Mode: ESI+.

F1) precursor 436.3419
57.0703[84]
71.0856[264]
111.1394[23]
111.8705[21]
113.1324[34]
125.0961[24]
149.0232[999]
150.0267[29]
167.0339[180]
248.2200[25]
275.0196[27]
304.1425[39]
Likely formula C26H42O4 ([M+NH4]+, ion C26H46NO4+). Likely class: Benzene and substituted derivatives. Estimated probability 0.92. Eluted at 53 s.
Peaks:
- 57.0703 C4H9+
- 71.0856 C5H11+
- 149.0232 C8H5O3+
- 167.0339 C8H7O4+
Candidates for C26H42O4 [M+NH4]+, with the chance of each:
- Dinonyl phthalate, CCCCCCCCCOC(=O)c1ccccc1C(=O)OCCCCCCCCC 0.11
- Octyl decyl phthalate, CCCCCCCCCCOC(=O)c1ccccc1C(=O)OCCCCCCCC 0.05
- 1-O-heptyl 2-O-undecyl benzene-1,2-dicarboxylate, CCCCCCCCCCCOC(=O)c1ccccc1C(=O)OCCCCCCC 0.04
- bis(2-ethylheptyl) benzene-1,2-dicarboxylate, CCCCCC(CC)COC(=O)c1ccccc1C(=O)OCC(CC)CCCCC 0.03
- other 0.77

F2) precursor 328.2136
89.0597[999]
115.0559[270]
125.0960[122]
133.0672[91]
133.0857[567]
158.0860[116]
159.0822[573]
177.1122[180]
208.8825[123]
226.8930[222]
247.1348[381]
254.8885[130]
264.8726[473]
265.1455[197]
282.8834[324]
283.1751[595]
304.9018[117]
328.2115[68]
Small ions: 133.0857 C6H13O3+, 125.0960 C8H13O+, 89.0597 C4H9O2+. Eluted at 53 s.

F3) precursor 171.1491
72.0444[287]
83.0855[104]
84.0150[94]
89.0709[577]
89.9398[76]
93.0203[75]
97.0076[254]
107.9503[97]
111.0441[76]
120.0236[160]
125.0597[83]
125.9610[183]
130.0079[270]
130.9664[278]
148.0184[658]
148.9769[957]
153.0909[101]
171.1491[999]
Best ion formula, uncertain: C9H19N2O+. This scan alone may not settle the call. Much of the strong signal is not assigned to this ion. Eluted at 54 s.

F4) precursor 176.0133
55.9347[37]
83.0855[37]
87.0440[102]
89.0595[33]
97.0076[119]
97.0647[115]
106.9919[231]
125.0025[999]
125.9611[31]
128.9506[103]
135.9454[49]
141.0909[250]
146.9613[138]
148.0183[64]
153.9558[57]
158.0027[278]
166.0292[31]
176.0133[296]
Precursor loses H2O to 158.0027. Eluted at 55 s.

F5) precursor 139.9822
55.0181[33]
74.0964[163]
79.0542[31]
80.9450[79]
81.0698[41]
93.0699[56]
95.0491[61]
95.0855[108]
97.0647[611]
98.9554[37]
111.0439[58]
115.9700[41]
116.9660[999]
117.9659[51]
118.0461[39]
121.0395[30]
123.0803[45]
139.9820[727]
Unknown. Eluted at 55 s.

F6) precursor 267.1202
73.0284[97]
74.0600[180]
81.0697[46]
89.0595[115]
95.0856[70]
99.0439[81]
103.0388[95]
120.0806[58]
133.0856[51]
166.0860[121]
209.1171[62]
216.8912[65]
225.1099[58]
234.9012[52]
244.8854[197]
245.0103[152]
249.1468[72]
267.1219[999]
Precursor loses C2H2O to 225.1099. Small ions: 133.0856 C6H13O3+, 120.0806 C8H10N+, 103.0388 C4H7O3+, 99.0439 C5H7O2+, 95.0856 C7H11+, 89.0595 C4H9O2+, 81.0697 C6H9+, 74.0600 C3H8NO+, 73.0284 C3H5O2+. Eluted at 56 s.

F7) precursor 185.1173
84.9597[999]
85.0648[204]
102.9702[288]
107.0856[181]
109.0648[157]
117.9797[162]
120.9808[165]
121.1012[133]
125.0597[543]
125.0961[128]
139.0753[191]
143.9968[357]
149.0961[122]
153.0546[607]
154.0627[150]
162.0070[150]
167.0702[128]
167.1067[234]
Likely formula C10H16O3 ([M+H]+, ion C10H17O3+). Much of the strong signal is not assigned to this ion. Eluted at 57 s.

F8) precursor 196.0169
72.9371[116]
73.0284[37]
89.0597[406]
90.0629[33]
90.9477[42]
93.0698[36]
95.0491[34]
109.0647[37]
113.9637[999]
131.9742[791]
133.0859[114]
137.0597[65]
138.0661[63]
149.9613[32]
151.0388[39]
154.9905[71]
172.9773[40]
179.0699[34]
Reads as iron adduct ion (FeC6H10N3O+). Estimated probability 0.73. Eluted at 58 s.

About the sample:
Source given for the study: built environment
Mass spectrometer: Q Exactive
Preparation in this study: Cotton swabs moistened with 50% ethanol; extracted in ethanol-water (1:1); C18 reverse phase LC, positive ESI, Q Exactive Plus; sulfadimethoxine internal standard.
This injection: material: wood surface swab; extract: 50% ethanol; setting: research building; surface location: stair_handrail; method: C18 positive ESI Q Exactive Plus
Study: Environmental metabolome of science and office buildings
